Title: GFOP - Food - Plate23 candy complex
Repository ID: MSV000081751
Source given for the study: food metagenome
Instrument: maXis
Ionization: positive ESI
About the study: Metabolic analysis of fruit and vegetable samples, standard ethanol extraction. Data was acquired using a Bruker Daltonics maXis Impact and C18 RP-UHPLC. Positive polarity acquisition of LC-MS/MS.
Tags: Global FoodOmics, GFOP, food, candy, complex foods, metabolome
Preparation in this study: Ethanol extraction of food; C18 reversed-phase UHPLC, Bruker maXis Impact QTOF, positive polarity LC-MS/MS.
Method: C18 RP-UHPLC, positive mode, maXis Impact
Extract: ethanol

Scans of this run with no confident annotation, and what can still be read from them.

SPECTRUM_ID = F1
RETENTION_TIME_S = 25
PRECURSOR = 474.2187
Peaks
peak 86.097 35 (C5H12N+)
peak 132.101 100 (C6H14NO2+)
peak 133.104 11
peak 145.049 5 (C6H9O4+)
peak 305.082 6
peak 329.081 7
Assignment: Ion formula probably C18H36NO13+. Another ion of the same compound would help confirm this. Confidence 0.87.

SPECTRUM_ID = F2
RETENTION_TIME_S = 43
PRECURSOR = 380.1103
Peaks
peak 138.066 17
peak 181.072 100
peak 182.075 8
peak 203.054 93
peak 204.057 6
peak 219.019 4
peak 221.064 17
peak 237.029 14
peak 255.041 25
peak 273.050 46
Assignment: No confident formula. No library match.

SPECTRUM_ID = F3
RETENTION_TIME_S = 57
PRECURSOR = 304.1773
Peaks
peak 98.061 11
peak 120.080 14 (C8H10N+)
peak 172.112 11
peak 175.084 14 (C8H9N5+•)
peak 200.106 14 (C13H14NO+)
peak 217.132 44 (C13H17N2O+ loss of C2H5N3O)
peak 245.128 100 (C14H17N2O2+ loss of CH5N3)
peak 246.130 8
peak 287.152 10
peak 304.177 20 (precursor)
Assignment: [M+H]+ of C15H21N5O2; probably N=C(N)NCCCC1NC(=O)C(Cc2ccccc2)NC1=O or a near isomer. Confidence 0.74.
Candidates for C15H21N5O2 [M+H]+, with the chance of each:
  0.74 N=C(N)NCCCC1NC(=O)C(Cc2ccccc2)NC1=O
  0.26 none of these

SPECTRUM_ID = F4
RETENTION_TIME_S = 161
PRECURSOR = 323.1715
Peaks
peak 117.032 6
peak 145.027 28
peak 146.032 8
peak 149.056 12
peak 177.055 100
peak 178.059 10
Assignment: Ion C15H23N4O4+, likely [M+H]+ of C15H22N4O4; structure open.

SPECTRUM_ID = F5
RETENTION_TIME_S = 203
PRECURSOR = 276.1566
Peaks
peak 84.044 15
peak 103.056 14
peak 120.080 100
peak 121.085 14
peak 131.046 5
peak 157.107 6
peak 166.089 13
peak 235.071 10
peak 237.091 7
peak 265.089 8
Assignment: Small ions: 157.107 C6H13N4O+, 120.080 C8H10N+, 84.044 C4H6NO+. No confident formula. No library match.

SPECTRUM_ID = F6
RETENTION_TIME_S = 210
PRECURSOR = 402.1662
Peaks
peak 70.065 11 (C4H8N+)
peak 123.043 13 (C7H7O2+)
peak 151.038 10 (C8H7O3+)
peak 191.070 60 (C11H11O3+)
peak 208.094 10
peak 233.090 27
peak 234.094 7
peak 250.118 100 (C12H16N3O3+)
peak 251.122 15
peak 402.166 77 (precursor)
Assignment: Ion C20H24N3O6+, likely [M+H]+ of C20H23N3O6; structure open. Confidence 0.79.

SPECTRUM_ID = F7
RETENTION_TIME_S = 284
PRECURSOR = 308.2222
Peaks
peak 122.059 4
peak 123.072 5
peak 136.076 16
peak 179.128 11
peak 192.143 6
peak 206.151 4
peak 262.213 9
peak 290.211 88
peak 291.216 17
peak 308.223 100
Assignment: Mass differences fit H2O to 290.211. Candidate ion formulas, none certain: C18H30NO3+ (42% of fragment height). If right, neutral C18H29NO3, [M+H]+. If C18H30NO3+: fragments: 290.211 C18H28NO2+, 136.076 C8H10NO+, 122.059 C7H8NO+. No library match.

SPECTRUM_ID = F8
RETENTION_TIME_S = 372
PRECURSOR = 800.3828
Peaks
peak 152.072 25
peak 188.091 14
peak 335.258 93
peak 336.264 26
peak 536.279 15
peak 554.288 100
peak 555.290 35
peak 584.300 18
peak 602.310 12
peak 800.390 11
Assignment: No confident formula. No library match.

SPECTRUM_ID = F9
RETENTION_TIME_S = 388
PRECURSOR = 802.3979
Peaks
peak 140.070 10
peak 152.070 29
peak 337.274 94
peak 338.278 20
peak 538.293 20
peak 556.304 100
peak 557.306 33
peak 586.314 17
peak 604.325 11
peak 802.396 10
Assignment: Small ions: 152.070 C8H10NO2+. No confident formula. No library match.

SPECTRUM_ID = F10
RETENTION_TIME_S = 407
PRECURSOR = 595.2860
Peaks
peak 176.992 12 (C3H7NaO5P+)
peak 203.054 19 (C8H11O6+)
peak 265.008 22 (C6H11NaO8P+)
peak 283.019 63
peak 313.274 75
peak 314.277 16
peak 339.287 22
peak 415.221 37 (C19H37NaO6P+)
peak 433.234 27 (C21H38O7P+)
peak 595.286 100 (precursor)
Assignment: Composition C25H49NaO12P+; not identified further. Confidence 0.99.

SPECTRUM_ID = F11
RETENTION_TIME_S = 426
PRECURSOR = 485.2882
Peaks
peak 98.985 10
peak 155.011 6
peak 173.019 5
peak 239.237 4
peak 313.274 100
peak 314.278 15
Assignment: Ion formula probably C22H46O9P+. Another ion of the same compound would help confirm this.

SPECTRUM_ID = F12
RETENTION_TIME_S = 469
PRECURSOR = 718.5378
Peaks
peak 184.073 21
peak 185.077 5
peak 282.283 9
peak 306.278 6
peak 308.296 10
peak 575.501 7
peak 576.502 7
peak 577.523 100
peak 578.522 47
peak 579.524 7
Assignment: Composition C39H77NO8P+; not identified further.

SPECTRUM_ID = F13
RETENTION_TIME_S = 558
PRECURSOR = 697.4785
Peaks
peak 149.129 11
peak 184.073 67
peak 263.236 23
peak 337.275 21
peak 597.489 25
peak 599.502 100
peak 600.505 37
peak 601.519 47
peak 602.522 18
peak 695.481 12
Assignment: No confident formula. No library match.

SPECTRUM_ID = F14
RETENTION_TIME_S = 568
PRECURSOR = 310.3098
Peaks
peak 116.107 17 (C6H14NO+)
peak 130.119 17
peak 310.310 100 (precursor)
Assignment: Composition C20H40NO+; not identified further. This scan alone may not settle the call. Confidence 0.92.

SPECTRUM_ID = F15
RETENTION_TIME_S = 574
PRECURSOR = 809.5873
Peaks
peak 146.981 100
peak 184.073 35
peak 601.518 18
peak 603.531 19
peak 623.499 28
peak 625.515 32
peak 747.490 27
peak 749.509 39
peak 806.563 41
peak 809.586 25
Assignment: Ion formula probably C44H84NNaO8P+. The selected precursor is its M+1 isotope peak. Confidence 0.69.

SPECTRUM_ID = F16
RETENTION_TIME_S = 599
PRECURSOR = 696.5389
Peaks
peak 250.253 19 (C17H32N+)
peak 262.253 100 (C18H32N+)
peak 263.237 19 (C18H31O+)
peak 263.257 22
peak 337.273 14 (C21H37O3+)
peak 516.478 16 (C34H62NO2+)
peak 597.489 21
peak 599.503 60 (C39H67O4+ loss of CH7NO4)
peak 600.508 25
peak 693.532 15
Assignment: A weak lead: HexCer 34:3;O2, C40H73NO8, [M+H]+. Confidence 0.61.

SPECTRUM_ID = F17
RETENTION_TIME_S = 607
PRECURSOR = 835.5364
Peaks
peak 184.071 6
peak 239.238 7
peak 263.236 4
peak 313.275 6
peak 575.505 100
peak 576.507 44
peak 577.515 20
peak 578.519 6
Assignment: Composition C43H80O13P+; not identified further.

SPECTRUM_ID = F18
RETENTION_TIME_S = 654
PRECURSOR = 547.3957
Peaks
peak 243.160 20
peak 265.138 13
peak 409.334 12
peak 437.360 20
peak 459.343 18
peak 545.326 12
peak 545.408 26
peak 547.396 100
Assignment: Composition C31H56NaO6+; not identified further. This scan alone may not settle the call.

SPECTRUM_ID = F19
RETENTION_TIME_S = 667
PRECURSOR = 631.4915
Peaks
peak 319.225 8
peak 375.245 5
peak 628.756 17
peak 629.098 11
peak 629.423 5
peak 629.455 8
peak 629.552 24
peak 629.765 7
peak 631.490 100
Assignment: Ion formula probably C37H68NaO6+. This scan alone may not settle the call.

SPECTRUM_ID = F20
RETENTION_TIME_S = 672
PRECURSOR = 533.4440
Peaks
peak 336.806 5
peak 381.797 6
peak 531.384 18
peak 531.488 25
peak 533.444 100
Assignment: Composition C34H58N2NaO+; not identified further. Another ion of the same compound would help confirm this.

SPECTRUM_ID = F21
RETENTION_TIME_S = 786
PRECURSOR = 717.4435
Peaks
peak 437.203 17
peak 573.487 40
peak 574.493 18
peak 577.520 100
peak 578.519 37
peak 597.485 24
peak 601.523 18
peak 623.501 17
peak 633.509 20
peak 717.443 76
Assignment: Ion formula probably C39H67NaO8P+. This scan alone may not settle the call.

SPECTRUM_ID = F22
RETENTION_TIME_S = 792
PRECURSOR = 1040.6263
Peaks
peak 152.072 5
peak 220.037 17 (C7H11NO5P+)
peak 250.049 5 (C15H8NO3+)
peak 466.133 9
peak 575.502 100 (C37H67O4+)
peak 576.507 38
peak 577.509 9
peak 794.533 17 (C37H81NO14P+)
peak 795.539 8
peak 1040.624 5 (precursor)
Assignment: Ion C51H95NO18P+, likely [M+H]+ of C51H94NO18P; structure open. Confidence 0.82.
